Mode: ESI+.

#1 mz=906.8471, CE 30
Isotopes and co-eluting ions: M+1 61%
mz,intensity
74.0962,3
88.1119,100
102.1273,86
Ion formula probably C57H112NO6+. Likely class: Glycerolipids. Confidence 0.83. tR 1537 s.

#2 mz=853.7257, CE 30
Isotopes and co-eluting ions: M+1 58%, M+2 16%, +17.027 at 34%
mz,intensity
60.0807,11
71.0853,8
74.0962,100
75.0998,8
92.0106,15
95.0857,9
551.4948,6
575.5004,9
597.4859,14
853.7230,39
The ion is C53H98NaO6+. A better scan would help confirm this. Much of the strong signal is not assigned to this ion. tR 1540 s.

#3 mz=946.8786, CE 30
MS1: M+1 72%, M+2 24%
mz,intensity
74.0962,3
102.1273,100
Ion formula probably C60H116NO6+. Confidence 0.83. tR 1543 s.

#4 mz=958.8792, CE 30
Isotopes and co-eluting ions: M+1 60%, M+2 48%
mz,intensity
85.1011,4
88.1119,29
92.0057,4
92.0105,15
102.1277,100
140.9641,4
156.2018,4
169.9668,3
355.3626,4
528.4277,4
Ion formula probably C61H116NO6+. A better scan would help confirm this. Confidence 0.79. tR 1538 s.

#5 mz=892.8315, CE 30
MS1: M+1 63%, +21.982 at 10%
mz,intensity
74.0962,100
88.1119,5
Ion formula probably C56H110NO6+. Likely class: Glycerolipids. Confidence 0.84. tR 1544 s.

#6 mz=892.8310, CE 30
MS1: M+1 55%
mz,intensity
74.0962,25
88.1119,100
Ion formula probably C56H110NO6+. Confidence 0.81. tR 1537 s.
Peak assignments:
74.0962 C4H12N+
88.1119 C5H14N+

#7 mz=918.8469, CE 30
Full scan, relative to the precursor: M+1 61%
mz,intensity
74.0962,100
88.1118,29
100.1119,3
Ion formula probably C58H112NO6+. Confidence 0.76. tR 1540 s.

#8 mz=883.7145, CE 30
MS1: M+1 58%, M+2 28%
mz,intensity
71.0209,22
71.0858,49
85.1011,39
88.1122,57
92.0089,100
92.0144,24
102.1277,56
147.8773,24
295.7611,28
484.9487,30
The ion is C54H100KO6+. This ion alone may not settle the call. Much of the strong signal is not assigned to this ion. tR 1540 s.

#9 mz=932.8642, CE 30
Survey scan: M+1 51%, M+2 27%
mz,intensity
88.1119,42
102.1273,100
Ion formula probably C59H114NO6+. A better scan would help confirm this. Confidence 0.80. tR 1534 s.

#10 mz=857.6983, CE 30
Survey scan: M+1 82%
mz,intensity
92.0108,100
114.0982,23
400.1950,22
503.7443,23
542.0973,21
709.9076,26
The ion is C52H98KO6+. This ion alone may not settle the call. tR 1539 s.

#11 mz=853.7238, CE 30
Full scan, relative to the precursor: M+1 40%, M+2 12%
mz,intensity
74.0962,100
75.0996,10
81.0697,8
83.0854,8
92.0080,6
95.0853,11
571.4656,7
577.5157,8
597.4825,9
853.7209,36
The ion is C53H98NaO6+. Much of the strong signal is not assigned to this ion. tR 1533 s.

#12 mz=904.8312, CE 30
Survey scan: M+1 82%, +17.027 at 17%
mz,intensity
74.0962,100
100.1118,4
Ion formula probably C57H110NO6+. Confidence 0.83. tR 1531 s.

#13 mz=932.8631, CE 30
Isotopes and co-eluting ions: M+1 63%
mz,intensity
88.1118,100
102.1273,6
Ion formula probably C59H114NO6+. Confidence 0.83. tR 1541 s.

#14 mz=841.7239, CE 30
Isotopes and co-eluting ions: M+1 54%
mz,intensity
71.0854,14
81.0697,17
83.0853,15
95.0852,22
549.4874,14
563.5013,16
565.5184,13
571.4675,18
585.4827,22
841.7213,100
C52H98NaO6+; most likely C52H98O6 as [M+Na]+. No structure assigned. Likely class: Glycerolipids. Confidence 0.88. tR 1539 s.
Peak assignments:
71.0854 C5H11+
81.0697 C6H9+
83.0853 C6H11+
95.0852 C7H11+
549.4874 C35H65O4+
565.5184 C36H69O4+
571.4675 C35H64NaO4+
585.4827 C36H66NaO4+
841.7213 C52H98NaO6+ (precursor)

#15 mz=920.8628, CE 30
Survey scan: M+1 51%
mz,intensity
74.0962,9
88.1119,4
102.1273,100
Ion formula probably C58H114NO6+. Confidence 0.84. tR 1547 s.

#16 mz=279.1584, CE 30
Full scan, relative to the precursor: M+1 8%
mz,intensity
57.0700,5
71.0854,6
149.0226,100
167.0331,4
Tentatively MEHP, CCCCC(CC)COC(=O)c1ccccc1C(=O)O (C16H22O4, [M+H]+). Likely class: Benzene and substituted derivatives. Confidence 0.66. tR 1537 s.
Chance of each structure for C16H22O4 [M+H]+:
0.66 MEHP, CCCCC(CC)COC(=O)c1ccccc1C(=O)O
0.04 Octyl hydrogen phthalate, CCCCCCCCOC(=O)c1ccccc1C(=O)O
0.30 something else
Peak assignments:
57.0700 C4H9+
71.0854 C5H11+
149.0226 C8H5O3+

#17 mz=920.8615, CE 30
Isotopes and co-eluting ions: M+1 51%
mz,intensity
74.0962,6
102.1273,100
Ion formula probably C58H114NO6+. Confidence 0.78. tR 1540 s.

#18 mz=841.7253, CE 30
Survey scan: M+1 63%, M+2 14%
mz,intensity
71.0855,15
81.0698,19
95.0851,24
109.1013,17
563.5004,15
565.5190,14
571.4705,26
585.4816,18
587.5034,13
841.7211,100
The ion is C52H98NaO6+. Likely class: Glycerolipids. Confidence 0.95. tR 1546 s.
Peak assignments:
71.0855 C5H11+
81.0698 C6H9+
95.0851 C7H11+
109.1013 C8H13+
565.5190 C36H69O4+
587.5034 C38H67O4+
841.7211 C52H98NaO6+ (precursor)

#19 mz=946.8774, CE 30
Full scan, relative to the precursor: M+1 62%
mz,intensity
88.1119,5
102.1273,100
Ion formula probably C60H116NO6+. Confidence 0.83. tR 1536 s.

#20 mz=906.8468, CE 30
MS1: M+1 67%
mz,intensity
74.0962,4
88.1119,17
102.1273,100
Ion formula probably C57H112NO6+. Likely class: Glycerolipids. Confidence 0.83. tR 1531 s.

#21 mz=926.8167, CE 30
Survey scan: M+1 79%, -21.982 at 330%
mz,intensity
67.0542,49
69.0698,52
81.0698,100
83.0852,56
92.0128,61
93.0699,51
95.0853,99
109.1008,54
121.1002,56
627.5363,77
The ion is C59H108NO6+. Likely class: Glycerolipids. A better scan would help confirm this. Confidence 0.98. tR 1541 s.
Peak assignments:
67.0542 C5H7+
69.0698 C5H9+
81.0698 C6H9+
83.0852 C6H11+
93.0699 C7H9+
95.0853 C7H11+
109.1008 C8H13+
121.1002 C9H13+

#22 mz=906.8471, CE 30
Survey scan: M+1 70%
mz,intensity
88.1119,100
Ion formula probably C57H112NO6+. Confidence 0.83. tR 1544 s.

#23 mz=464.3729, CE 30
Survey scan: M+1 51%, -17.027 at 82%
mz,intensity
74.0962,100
Ion formula probably C28H50NO4+. Likely class: Steroids and steroid derivatives. Confidence 0.75. tR 1541 s.
Peak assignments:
74.0962 C4H12N+

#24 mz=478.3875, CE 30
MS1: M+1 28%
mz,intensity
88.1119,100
The ion is C29H52NO4+. Likely class: Steroids and steroid derivatives. A better scan would help confirm this. Confidence 0.91. tR 1534 s.
Peak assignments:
88.1119 C5H14N+

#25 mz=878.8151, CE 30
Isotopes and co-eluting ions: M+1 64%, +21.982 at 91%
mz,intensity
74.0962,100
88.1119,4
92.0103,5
Ion formula probably C55H108NO6+. Confidence 0.83. tR 1539 s.

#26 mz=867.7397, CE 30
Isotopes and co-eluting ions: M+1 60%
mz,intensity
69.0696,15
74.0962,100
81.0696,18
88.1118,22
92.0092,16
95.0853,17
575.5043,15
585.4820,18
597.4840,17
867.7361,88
The ion is C54H100NaO6+. This ion alone may not settle the call. tR 1542 s.

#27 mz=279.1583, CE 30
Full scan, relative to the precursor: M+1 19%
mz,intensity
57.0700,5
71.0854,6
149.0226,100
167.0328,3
Tentatively MEHP, CCCCC(CC)COC(=O)c1ccccc1C(=O)O (C16H22O4, [M+H]+). Likely class: Benzene and substituted derivatives. Confidence 0.66. tR 1544 s.
Chance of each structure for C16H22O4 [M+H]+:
0.66 MEHP, CCCCC(CC)COC(=O)c1ccccc1C(=O)O
0.04 Octyl hydrogen phthalate, CCCCCCCCOC(=O)c1ccccc1C(=O)O
0.30 something else
Peak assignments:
57.0700 C4H9+
71.0854 C5H11+
149.0226 C8H5O3+

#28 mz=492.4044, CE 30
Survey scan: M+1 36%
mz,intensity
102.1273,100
Ion formula probably C30H54NO4+. Confidence 0.81. tR 1547 s.

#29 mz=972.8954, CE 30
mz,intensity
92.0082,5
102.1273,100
Ion formula probably C62H118NO6+. Likely class: Glycerolipids. Confidence 0.83. tR 1545 s.

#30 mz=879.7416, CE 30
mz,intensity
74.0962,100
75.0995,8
The ion is C55H100NaO6+. A better scan would help confirm this. Much of the strong signal is not assigned to this ion. The spectrum may be mixed. tR 1533 s.

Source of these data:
Organism: Mus musculus
Instrument: Thermo Q Exactive Orbitrap
Preparation in this study: Modified Folch extraction (methanol/chloroform/water 5:5:2) with internal standards; UHPLC on Accucore C30 column, Q Exactive Orbitrap, positive mode, full MS 200-2000 m/z with data-dependent MS2.
Material: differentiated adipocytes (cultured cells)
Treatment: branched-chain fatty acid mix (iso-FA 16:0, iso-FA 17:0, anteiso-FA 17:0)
Dose: 100 uM
Time: 96 h
Genotype: wild type
Strain: 3T3-L1
Title: Quantifying acyl-chain diversity in isobaric compound lipids containing monomethyl branched-chain fatty acids
Repository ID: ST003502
